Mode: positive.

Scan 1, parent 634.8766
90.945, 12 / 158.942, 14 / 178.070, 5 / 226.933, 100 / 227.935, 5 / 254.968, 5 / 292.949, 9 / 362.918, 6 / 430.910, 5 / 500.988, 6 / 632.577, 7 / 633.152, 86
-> Likely inorganic or metal-containing ion. Confidence 0.80. RT 11.5 min.

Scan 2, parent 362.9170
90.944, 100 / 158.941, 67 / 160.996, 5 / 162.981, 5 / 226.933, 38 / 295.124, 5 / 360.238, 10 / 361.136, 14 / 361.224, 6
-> Likely inorganic or metal-containing ion. Confidence 0.80. RT 11.9 min.

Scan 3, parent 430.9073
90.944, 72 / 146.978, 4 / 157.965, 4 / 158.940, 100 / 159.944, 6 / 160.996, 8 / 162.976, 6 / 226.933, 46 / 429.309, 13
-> Likely inorganic or metal-containing ion. Confidence 0.80. RT 12.0 min.

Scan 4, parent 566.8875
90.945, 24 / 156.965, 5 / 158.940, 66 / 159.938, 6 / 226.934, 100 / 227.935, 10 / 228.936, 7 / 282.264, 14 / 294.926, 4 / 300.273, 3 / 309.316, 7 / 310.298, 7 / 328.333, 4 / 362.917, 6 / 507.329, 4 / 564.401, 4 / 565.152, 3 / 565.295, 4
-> Likely inorganic or metal-containing ion. Confidence 0.80. RT 12.0 min.

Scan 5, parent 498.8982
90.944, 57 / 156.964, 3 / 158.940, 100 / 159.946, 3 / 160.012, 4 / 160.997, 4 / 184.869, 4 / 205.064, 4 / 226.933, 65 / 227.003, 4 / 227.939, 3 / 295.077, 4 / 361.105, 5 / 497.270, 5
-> Likely inorganic or metal-containing ion. Confidence 0.80. RT 12.0 min.

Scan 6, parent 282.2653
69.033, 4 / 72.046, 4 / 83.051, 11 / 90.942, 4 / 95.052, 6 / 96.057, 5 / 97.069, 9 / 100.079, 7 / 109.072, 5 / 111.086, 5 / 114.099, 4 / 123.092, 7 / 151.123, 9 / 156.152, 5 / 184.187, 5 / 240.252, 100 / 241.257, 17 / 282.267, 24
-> Precursor loses C2H2O to 240.252. RT 12.2 min.

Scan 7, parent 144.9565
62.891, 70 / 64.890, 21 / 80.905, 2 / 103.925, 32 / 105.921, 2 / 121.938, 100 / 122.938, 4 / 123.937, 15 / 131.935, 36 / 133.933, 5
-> Likely inorganic or metal-containing ion. Confidence 0.80. RT 12.2 min.

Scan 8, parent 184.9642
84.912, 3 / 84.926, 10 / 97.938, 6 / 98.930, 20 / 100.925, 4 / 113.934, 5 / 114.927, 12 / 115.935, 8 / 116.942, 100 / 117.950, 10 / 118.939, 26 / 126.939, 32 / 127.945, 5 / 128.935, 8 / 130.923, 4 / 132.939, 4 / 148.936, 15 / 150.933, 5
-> Likely inorganic or metal-containing ion. Confidence 0.80. RT 12.3 min.

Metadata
Source: Rivulariaceae (cyanobacteria)
Instrument: maXis
Study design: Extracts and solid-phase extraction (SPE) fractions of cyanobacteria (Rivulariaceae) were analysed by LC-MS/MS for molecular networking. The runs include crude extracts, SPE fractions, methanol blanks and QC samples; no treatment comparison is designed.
Method: C18 reversed phase LC-MS/MS, maXis Q-TOF, ESI
Title: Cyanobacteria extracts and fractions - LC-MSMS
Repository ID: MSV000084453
